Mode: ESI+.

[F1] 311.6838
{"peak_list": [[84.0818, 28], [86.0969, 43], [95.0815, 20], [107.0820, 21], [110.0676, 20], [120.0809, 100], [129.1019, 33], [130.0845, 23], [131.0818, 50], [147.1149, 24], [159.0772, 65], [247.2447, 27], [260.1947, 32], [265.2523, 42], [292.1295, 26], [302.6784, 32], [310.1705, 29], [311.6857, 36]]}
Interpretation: By mass alone: 86.0969 C5H12N+, 84.0818 C5H10N+. Formula: undetermined. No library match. Eluted at 2.6 min.

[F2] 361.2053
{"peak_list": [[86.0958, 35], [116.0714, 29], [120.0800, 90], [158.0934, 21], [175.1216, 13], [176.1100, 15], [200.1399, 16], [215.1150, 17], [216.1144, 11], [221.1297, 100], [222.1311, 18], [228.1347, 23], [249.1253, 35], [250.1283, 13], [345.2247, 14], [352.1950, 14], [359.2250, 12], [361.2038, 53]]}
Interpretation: By mass alone: 116.0714 C5H10NO2+, 86.0958 C5H12N+. Formula: undetermined. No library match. Eluted at 2.6 min.

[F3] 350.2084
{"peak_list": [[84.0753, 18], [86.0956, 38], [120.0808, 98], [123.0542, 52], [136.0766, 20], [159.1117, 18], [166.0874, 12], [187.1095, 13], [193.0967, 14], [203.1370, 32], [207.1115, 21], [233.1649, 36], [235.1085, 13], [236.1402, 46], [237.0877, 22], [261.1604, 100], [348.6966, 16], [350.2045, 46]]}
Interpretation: Ion formula probably C18H28N3O4+. Eluted at 2.5 min.
Candidates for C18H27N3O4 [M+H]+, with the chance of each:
  Phe-Leu-Ala, CC(C)CC(NC(=O)C(N)Cc1ccccc1)C(=O)NC(C)C(=O)O, p=10%
  Phe-Ile-Ala, CCC(C)C(NC(=O)C(N)Cc1ccccc1)C(=O)NC(C)C(=O)O, p=8%
  Leu-Phe-Ala, CC(C)CC(N)C(=O)NC(Cc1ccccc1)C(=O)NC(C)C(=O)O, p=7%
  COC(=O)CNC(=O)C(CC(C)C)NC(=O)C(N)Cc1ccccc1 (in silico), p=4%
  other, p=71%

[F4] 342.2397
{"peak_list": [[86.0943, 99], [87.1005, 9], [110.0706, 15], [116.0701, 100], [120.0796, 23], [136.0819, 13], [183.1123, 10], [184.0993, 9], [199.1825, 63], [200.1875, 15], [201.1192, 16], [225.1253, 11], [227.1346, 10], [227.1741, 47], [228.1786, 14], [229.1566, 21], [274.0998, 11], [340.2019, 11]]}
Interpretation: C17H32N3O4+; most likely C17H31N3O4 as [M+H]+. No structure assigned. Eluted at 2.5 min.

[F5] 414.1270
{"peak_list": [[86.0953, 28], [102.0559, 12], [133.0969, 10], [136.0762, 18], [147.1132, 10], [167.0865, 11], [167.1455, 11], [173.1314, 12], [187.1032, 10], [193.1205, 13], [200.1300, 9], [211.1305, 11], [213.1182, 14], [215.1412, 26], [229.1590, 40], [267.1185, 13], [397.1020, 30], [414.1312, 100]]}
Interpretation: By mass alone: 136.0762 C8H10NO+, 133.0969 C5H13N2O2+, 102.0559 C4H8NO2+, 86.0953 C5H12N+. Formula: undetermined. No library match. Eluted at 2.5 min.

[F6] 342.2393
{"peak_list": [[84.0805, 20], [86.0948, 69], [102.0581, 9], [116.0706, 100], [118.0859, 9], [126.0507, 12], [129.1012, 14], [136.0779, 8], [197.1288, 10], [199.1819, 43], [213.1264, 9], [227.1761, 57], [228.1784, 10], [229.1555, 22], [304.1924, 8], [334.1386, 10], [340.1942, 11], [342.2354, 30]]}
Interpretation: C17H32N3O4+; most likely C17H31N3O4 as [M+H]+. No structure assigned. Eluted at 2.5 min.
Candidates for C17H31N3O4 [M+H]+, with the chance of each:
  Ile-Leu-Pro, CCC(C)C(N)C(=O)NC(CC(C)C)C(=O)N1CCCC1C(=O)O, p=15%
  Ile-Ile-Pro, CCC(C)C(N)C(=O)NC(C(=O)N1CCCC1C(=O)O)C(C)CC, p=14%
  Leu-Ile-Pro, CCC(C)C(NC(=O)C(N)CC(C)C)C(=O)N1CCCC1C(=O)O, p=14%
  Leu-Leu-Pro, CC(C)CC(N)C(=O)NC(CC(C)C)C(=O)N1CCCC1C(=O)O, p=13%
  other, p=44%

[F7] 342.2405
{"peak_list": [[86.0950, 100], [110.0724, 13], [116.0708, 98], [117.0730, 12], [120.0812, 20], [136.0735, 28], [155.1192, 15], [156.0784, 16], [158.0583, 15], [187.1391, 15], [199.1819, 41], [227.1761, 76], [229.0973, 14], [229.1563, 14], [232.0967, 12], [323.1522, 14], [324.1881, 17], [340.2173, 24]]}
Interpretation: Ion formula C17H32N3O4+; adduct and structure open. This scan alone may not settle the call. Eluted at 2.5 min.

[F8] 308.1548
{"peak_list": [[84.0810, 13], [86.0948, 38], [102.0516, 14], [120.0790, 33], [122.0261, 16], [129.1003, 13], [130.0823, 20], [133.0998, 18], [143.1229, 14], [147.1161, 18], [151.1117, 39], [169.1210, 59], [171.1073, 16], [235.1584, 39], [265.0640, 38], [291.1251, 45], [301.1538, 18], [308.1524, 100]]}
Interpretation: By mass alone: 84.0810 C5H10N+. Formula: undetermined. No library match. Eluted at 2.4 min.

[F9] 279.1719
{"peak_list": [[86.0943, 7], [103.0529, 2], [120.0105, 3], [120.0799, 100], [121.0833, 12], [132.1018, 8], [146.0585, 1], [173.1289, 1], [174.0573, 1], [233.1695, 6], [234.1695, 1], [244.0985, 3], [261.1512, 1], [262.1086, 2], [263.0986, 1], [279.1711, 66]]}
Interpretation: [M+H]+ of C15H22N2O3; a weak lead is Phenylalanylisoleucine, CCC(C)C(NC(=O)C(N)Cc1ccccc1)C(=O)O or something close to it. This scan alone may not settle the call. Eluted at 2.5 min.
Candidates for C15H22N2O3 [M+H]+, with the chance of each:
  Phenylalanylisoleucine, CCC(C)C(NC(=O)C(N)Cc1ccccc1)C(=O)O, p=7%
  H-Phe-Leu-OH, CC(C)CC(NC(=O)C(N)Cc1ccccc1)C(=O)O, p=4%
  other, p=89%

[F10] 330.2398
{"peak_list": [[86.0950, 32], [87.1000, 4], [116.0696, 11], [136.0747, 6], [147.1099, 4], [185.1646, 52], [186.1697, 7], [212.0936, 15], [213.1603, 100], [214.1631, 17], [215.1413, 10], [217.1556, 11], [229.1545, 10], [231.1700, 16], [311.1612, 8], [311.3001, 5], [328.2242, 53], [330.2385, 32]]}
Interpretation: [M+H]+ of C16H31N3O4; a weak lead is Ile-Val-Val, CCC(C)C(N)C(=O)NC(C(=O)NC(C(=O)O)C(C)C)C(C)C or something close to it. Eluted at 2.4 min.
Candidates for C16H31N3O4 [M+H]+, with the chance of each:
  Ile-Val-Val, CCC(C)C(N)C(=O)NC(C(=O)NC(C(=O)O)C(C)C)C(C)C, p=8%
  Leu-Val-Val, CC(C)CC(N)C(=O)NC(C(=O)NC(C(=O)O)C(C)C)C(C)C, p=6%
  other, p=86%

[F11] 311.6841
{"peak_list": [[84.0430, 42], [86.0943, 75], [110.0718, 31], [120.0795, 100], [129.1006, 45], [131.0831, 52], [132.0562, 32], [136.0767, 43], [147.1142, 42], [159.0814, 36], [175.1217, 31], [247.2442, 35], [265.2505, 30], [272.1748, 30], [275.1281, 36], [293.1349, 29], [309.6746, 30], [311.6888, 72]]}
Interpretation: Formula: undetermined. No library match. Eluted at 2.5 min.

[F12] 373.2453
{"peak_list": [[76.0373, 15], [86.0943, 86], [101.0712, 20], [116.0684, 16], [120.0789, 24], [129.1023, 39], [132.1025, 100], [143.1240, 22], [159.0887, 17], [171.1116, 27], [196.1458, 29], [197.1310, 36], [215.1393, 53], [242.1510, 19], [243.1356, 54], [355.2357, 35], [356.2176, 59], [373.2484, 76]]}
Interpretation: Mass differences fit NH3 to 356.2176, H2O to 355.2357. By mass alone: 132.1025 C6H14NO2+, 101.0712 C4H9N2O+. Formula: undetermined. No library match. Eluted at 2.6 min.

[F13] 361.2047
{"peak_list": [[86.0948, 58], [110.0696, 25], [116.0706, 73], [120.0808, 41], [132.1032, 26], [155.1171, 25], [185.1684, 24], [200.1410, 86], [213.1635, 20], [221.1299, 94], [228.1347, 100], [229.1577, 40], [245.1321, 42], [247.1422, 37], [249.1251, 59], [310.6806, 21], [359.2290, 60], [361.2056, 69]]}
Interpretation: By mass alone: 120.0808 C8H10N+, 116.0706 C5H10NO2+. Formula: undetermined. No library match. Eluted at 2.5 min.

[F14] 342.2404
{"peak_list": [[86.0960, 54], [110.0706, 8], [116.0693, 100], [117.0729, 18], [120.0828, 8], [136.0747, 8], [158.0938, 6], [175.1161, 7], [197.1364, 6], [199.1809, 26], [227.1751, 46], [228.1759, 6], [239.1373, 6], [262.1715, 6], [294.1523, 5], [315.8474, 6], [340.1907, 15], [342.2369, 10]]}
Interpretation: C17H32N3O4+; most likely C17H31N3O4 as [M+H]+. No structure assigned. Eluted at 2.5 min.

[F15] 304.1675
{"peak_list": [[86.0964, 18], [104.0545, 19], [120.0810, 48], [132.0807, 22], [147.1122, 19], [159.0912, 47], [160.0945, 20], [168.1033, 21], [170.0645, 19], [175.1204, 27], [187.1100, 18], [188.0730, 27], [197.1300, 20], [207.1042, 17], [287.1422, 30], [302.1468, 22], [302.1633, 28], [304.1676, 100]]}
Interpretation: Ion formula probably C16H22N3O3+. This scan alone may not settle the call. Eluted at 2.4 min.

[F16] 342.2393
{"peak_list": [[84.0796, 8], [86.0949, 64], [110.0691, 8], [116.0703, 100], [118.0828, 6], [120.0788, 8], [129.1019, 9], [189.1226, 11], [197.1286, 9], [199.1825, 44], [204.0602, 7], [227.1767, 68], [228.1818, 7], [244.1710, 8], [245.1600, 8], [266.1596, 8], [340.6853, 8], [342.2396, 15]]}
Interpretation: C17H32N3O4+; most likely C17H31N3O4 as [M+H]+. No structure assigned. This scan alone may not settle the call. Eluted at 2.4 min.

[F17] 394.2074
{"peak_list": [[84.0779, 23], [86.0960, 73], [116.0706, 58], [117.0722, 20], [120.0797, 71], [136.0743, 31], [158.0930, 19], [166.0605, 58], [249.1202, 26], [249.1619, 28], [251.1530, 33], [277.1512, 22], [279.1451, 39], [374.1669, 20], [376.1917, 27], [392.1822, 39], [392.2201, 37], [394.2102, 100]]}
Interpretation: Ion formula probably C18H28N5O5+. This scan alone may not settle the call. Eluted at 2.4 min.

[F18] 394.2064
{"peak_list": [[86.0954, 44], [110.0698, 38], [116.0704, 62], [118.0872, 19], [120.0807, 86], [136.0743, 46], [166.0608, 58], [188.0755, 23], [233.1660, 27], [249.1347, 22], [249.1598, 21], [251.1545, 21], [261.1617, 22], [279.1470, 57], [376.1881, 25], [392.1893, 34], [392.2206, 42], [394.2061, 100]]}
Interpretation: Ion formula probably C18H28N5O5+. This scan alone may not settle the call. Eluted at 2.4 min.

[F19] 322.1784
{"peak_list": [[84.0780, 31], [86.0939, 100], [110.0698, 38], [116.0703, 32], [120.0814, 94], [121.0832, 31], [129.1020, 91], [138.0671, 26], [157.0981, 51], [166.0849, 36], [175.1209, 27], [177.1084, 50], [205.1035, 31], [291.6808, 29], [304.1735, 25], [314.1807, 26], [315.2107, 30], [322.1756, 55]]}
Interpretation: Ion formula probably C16H24N3O4+. This scan alone may not settle the call. Eluted at 2.5 min.

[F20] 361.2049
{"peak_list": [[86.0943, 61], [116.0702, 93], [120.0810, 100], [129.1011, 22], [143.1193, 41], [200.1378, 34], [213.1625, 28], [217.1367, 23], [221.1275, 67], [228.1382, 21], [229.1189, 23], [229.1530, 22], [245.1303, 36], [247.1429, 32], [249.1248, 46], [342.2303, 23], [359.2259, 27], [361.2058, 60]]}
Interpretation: By mass alone: 120.0810 C8H10N+, 116.0702 C5H10NO2+. Formula: undetermined. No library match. Eluted at 2.5 min.

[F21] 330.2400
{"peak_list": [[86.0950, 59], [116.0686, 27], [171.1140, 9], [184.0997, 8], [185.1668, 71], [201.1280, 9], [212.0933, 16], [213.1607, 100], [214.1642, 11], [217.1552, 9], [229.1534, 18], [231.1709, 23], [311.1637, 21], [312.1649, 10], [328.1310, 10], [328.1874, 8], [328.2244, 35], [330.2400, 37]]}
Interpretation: Ion formula probably C16H32N3O4+. This scan alone may not settle the call. Eluted at 2.5 min.

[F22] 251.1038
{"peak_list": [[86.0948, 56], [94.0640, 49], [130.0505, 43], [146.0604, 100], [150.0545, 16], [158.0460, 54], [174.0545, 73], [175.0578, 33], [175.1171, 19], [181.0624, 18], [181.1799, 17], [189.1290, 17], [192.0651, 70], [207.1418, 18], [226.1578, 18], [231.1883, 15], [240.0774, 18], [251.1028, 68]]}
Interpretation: [M+H]+ of C12H14N2O4; a weak lead is 2-acetamido-4-(2-aminophenyl)-4-oxobutanoic acid, CC(=O)NC(CC(=O)c1ccccc1N)C(=O)O or something close to it. Eluted at 2.6 min.

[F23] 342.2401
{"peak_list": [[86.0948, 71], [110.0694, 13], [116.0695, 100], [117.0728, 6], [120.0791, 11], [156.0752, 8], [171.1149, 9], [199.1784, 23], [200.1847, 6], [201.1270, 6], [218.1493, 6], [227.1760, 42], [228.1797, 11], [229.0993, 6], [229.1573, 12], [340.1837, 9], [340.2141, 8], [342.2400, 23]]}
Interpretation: Ion formula C17H32N3O4+; adduct and structure open. This scan alone may not settle the call. Eluted at 2.6 min.

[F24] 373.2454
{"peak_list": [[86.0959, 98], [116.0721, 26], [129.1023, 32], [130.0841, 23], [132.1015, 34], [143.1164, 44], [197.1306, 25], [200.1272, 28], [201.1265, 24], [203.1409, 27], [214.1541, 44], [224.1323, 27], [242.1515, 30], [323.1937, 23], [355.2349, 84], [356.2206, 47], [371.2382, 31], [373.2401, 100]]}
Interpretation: Mass differences fit H2O to 355.2349. By mass alone: 86.0959 C5H12N+. Ranked ion formulas (unconfirmed): C17H33N4O5+ 0.80. The first would be C17H32N4O5 as [M+H]+. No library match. Eluted at 2.5 min.

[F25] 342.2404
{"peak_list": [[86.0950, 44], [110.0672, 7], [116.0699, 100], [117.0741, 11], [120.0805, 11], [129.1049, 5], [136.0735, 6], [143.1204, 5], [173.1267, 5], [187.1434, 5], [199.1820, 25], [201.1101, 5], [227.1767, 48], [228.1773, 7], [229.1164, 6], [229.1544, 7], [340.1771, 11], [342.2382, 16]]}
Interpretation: [M+H]+ of C17H31N3O4; a weak lead is Ile-Ile-Pro, CCC(C)C(N)C(=O)NC(C(=O)N1CCCC1C(=O)O)C(C)CC or something close to it. Eluted at 2.6 min.
Candidates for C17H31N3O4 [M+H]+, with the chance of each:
  Ile-Ile-Pro, CCC(C)C(N)C(=O)NC(C(=O)N1CCCC1C(=O)O)C(C)CC, p=16%
  Leu-Ile-Pro, CCC(C)C(NC(=O)C(N)CC(C)C)C(=O)N1CCCC1C(=O)O, p=8%
  Ile-Leu-Pro, CCC(C)C(N)C(=O)NC(CC(C)C)C(=O)N1CCCC1C(=O)O, p=8%
  Leu-Leu-Pro, CC(C)CC(N)C(=O)NC(CC(C)C)C(=O)N1CCCC1C(=O)O, p=5%
  other, p=63%

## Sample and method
Species: Mus musculus
Acquired on: maXis
This injection: strain: C57Bl/6; health: obese no IgA; material: feces; treatment: high-fat diet; genotype: Iga knockout; antibiotics: none; extract: ethanol-water (9:1); time: 11 months; method: reverse phase C18, ESI positive, maXis Impact HD
Project: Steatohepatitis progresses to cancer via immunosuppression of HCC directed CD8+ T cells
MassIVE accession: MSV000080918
